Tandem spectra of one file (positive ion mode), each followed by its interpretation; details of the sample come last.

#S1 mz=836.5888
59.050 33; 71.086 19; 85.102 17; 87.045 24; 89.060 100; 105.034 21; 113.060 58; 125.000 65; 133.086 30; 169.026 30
Low-mass fragments fit 89.060 C4H9O2+, 87.045 C4H7O2+, 85.102 C6H13+, 71.086 C5H11+, 59.050 C3H7O+. Retention 32.6 min.

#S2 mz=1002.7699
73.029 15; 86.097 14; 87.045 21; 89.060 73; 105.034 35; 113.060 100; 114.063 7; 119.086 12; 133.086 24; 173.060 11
Low-mass fragments fit 89.060 C4H9O2+, 87.045 C4H7O2+, 86.097 C5H12N+, 73.029 C3H5O2+. Retention 32.6 min.

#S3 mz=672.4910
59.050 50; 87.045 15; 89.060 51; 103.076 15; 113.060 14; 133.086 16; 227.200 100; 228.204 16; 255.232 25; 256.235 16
Tentatively CCCCCCCCCCCC(=O)OCCOCCOCCOCCOCCOCCOCCOCCOCCOCCOC or a related isomer (C33H66O12, [M+NH4]+). Retention 32.5 min.
Fragment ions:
  59.050: C3H7O+
  87.045: C4H7O2+
  89.060: C4H9O2+
  103.076: C5H11O2+
  113.060: C6H9O2+
  227.200: C14H27O2+
  255.232: C16H31O2+
Ranked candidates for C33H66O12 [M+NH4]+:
  0.40 CCCCCCCCCCCC(=O)OCCOCCOCCOCCOCCOCCOCCOCCOCCOCCOC
  0.60 none of these

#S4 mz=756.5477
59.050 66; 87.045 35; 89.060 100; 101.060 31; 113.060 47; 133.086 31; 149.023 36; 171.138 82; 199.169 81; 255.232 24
Low-mass fragments fit 89.060 C4H9O2+, 87.045 C4H7O2+, 59.050 C3H7O+. Retention 32.6 min.

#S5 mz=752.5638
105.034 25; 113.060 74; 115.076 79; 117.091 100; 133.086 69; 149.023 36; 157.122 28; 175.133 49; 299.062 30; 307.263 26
Unknown. Retention 32.5 min.

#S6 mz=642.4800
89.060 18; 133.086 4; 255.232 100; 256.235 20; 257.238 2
Likely CCCCCCCCCCCCCC(=O)OCCOCCOCCOCCOCCOCCOCCOCCOCCO or a close isomer (C32H64O11, [M+NH4]+). Retention 32.6 min.
Fragment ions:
  89.060: C4H9O2+
  255.232: C16H31O2+
Ranked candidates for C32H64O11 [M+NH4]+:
  0.73 CCCCCCCCCCCCCC(=O)OCCOCCOCCOCCOCCOCCOCCOCCOCCO
  0.27 none of these

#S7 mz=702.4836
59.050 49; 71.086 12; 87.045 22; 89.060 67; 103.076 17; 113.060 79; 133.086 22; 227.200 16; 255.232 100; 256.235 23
Best ion formula, uncertain: C37H68NO11+. This spectrum alone may not be enough to confirm it. Retention 32.6 min.
Fragment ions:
  59.050: C3H7O+
  71.086: C5H11+
  87.045: C4H7O2+
  103.076: C5H11O2+
  113.060: C6H9O2+
  227.200: C14H27O2+
  255.232: C16H31O2+

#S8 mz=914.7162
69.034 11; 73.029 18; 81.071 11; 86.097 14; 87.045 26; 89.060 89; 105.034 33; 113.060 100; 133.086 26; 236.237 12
Low-mass fragments fit 89.060 C4H9O2+, 87.045 C4H7O2+, 86.097 C5H12N+, 81.071 C6H9+, 73.029 C3H5O2+. Retention 32.6 min.

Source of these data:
Sample origin: Theonella swinhoei
Instrument: Q Exactive
Study design: Extracts of whole Theonella swinhoei (yellow chemotype) sponge were compared with two Entotheonella-enriched cell fractions obtained by differential centrifugation. The aim is to link the sponge's polyketides and modified peptides to the Entotheonella symbiont.
Sample: strain: yellow chemotype
Data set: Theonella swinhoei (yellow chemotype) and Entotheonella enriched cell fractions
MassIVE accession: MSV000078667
